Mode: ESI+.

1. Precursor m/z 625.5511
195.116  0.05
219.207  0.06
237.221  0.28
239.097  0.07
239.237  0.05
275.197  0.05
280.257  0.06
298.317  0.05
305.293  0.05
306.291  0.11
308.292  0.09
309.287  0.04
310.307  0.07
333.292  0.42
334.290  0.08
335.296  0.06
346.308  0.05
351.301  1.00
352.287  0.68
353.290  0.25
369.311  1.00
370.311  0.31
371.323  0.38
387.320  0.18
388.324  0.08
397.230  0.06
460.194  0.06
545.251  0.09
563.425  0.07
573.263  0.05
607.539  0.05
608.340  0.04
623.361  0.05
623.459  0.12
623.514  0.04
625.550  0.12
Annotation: Fragment formulas: 369.311 C21H41N2O3+, 351.301 C21H39N2O2+, 237.221 C16H29O+. [M+H]+ of C37H72N2O5; a weak lead is CCCCCCCCCCCCCCCC(=O)OC(CCCCCCCCCCCCC)CC(=O)NC(CCCN)C(=O)O or something close to it. Class: Carboxylic acids and derivatives. (p = 0.50). Retention 8.8 min.
Structure candidates for C37H72N2O5 [M+H]+, most likely first: CCCCCCCCCCCCCCCC(=O)OC(CCCCCCCCCCCCC)CC(=O)NC(CCCN)C(=O)O: 0.14; CCCCCCCCCCCCCCCC(=O)OC(CCCCCCCC)CCCCCCC(=O)NC(CCCN)C(=O)O: 0.04; none of these: 0.82

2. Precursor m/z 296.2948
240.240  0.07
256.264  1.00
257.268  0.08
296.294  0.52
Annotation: Ion formula probably C19H38NO+. (p = 0.77). Retention 8.6 min.
Structure candidates for C19H37NO [M+H]+, most likely first: N-cyclopropylhexadecanamide, CCCCCCCCCCCCCCCC(=O)NC1CC1: 0.12; none of these: 0.88

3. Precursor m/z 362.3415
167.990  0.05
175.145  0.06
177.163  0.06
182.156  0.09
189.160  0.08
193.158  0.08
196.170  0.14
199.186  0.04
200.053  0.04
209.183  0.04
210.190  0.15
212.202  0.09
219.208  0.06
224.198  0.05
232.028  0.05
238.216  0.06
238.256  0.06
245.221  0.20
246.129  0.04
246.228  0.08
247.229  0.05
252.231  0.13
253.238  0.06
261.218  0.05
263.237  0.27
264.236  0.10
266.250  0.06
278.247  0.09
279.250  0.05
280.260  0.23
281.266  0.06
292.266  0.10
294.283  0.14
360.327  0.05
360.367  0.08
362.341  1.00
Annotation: Composition C24H44NO+; not identified further. A better scan would help confirm this. Retention 8.8 min.

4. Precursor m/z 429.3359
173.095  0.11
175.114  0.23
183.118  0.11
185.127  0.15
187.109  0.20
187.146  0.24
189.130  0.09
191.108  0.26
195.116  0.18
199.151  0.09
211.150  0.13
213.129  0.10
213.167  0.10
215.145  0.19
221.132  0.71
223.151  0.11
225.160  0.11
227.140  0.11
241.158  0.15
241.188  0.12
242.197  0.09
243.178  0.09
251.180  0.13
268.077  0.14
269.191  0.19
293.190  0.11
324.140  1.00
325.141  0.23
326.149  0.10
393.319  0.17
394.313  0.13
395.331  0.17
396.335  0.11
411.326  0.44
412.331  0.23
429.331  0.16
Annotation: Neutral losses: H2O to 411.326. Peaks explained: 411.326 C28H43O2+, 241.158 C17H21O+, 221.132 C17H17+, 195.116 C15H15+. Composition C28H45O3+; not identified further. Retention 8.9 min.

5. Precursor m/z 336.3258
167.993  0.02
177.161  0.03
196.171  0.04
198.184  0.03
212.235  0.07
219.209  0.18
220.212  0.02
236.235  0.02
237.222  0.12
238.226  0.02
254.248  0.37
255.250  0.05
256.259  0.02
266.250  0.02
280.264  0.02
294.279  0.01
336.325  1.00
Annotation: Composition C22H42NO+; not identified further. A better scan would help confirm this. (p = 0.91). Retention 8.7 min.

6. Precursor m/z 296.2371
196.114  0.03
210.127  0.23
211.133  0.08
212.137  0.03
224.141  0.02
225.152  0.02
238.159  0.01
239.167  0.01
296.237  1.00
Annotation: Ion formula probably C21H30N+. A better scan would help confirm this. (p = 0.80). Retention 8.7 min.

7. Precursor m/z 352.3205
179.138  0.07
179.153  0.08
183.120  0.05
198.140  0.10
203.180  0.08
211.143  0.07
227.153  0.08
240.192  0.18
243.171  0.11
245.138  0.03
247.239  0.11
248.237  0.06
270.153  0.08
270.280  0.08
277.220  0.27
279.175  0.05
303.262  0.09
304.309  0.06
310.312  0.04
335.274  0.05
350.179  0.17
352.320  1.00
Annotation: Ion formula probably C22H42NO2+. This ion alone may not settle the call. Retention 8.7 min.

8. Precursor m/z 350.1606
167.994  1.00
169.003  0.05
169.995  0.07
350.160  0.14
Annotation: Ion formula probably C19H28NOS2+. (p = 0.57). Retention 8.7 min.

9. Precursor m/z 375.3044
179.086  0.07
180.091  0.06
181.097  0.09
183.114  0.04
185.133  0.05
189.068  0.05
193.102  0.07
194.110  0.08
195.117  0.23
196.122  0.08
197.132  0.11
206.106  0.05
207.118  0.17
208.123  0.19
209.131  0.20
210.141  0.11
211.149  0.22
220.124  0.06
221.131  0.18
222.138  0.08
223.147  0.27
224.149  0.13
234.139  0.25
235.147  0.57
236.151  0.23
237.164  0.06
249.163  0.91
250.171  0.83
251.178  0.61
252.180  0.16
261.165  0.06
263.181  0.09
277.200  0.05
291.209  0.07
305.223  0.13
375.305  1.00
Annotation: Ion formula probably C28H39+. This ion alone may not settle the call. (p = 0.79). Retention 8.8 min.

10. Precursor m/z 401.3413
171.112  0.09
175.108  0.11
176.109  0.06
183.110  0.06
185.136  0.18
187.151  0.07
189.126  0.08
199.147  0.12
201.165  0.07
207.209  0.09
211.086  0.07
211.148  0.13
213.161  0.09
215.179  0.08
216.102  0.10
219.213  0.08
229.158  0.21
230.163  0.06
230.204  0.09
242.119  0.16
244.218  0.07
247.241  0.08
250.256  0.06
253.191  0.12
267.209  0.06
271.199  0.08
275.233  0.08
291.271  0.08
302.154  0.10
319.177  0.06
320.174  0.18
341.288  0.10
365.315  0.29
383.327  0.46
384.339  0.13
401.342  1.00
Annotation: Fragments: 229.158 C16H21O+, 211.148 C16H19+. Likely formula C27H44O2 ([M+H]+, ion C27H45O2+). Retention 9.0 min.

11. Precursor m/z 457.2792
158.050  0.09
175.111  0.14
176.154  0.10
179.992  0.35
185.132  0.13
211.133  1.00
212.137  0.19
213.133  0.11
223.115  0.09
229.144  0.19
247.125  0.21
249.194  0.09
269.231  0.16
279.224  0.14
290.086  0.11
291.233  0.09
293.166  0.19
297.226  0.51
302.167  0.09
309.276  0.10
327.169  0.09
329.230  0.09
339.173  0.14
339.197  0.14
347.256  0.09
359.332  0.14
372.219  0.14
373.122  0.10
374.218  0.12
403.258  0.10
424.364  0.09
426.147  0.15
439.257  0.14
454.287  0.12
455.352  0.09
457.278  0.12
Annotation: Ion formula probably C24H41O8+. A better scan would help confirm this. Retention 8.7 min.

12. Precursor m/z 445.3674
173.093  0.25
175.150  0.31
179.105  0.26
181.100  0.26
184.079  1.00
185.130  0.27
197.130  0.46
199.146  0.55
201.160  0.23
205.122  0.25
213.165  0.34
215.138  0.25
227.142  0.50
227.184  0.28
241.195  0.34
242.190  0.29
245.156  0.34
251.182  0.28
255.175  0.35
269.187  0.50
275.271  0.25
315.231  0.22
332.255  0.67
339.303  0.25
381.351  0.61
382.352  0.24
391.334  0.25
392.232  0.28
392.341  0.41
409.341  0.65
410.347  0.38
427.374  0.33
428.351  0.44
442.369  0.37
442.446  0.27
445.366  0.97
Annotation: Neutral losses: CH2O2 + H2O to 381.351. Main product ions: 381.351 C28H45+, 339.303 C25H39+, 315.231 C21H31O2+, 241.195 C18H25+, 205.122 C13H17O2+, 181.100 C14H13+. Ion formula probably C29H49O3+. Much of the strong signal is not assigned to this ion. Retention 8.9 min.

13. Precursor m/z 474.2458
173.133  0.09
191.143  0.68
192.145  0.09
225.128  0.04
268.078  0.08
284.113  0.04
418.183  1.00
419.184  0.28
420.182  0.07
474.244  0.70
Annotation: Neutral losses: C4H8 to 418.183. No confident formula. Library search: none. Retention 8.8 min.

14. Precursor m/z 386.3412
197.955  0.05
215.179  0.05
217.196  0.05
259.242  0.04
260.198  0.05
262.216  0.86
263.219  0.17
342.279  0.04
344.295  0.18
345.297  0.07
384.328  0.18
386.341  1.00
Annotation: Neutral losses: C3H6 to 344.295. Ranked ion formulas (unconfirmed): C26H44NO+ 0.73. The first would be C26H43NO as [M+H]+. Assuming C26H44NO+: assigned ions: 344.295 C23H38NO+, 262.216 C17H28NO+, 217.196 C16H25+. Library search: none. Retention 8.6 min.

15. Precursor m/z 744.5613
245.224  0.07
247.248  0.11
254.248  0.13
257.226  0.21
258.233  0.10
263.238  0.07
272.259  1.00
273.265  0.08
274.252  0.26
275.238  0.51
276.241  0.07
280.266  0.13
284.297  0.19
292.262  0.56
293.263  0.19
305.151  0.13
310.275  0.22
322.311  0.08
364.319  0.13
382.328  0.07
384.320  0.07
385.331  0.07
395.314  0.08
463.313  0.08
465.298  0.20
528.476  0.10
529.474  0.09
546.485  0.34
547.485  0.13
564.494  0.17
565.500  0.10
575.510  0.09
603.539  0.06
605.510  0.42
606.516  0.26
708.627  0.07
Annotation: Main product ions: 292.262 C19H34NO+, 275.238 C19H31O+, 272.259 C16H34NO2+. Probably HexCer 35:2;O4, C41H77NO10, as [M+H]+. (p = 0.85). Retention 8.7 min.

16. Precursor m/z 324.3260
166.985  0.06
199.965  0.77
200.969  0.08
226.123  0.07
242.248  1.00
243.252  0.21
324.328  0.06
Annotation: Likely formula C21H41NO ([M+H]+, ion C21H42NO+). (p = 0.81). Retention 8.9 min.
Structure candidates for C21H41NO [M+H]+, most likely first: CCCCCCCCCCCCCCC(=O)NC1CCCCC1 (in silico): 0.15; none of these: 0.85

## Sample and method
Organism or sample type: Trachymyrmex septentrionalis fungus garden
Instrument: maXis
Method: C18 reversed phase, ESI, maXis Q-TOF
Material: fungus garden
Extract: dichloromethane/methanol
Study: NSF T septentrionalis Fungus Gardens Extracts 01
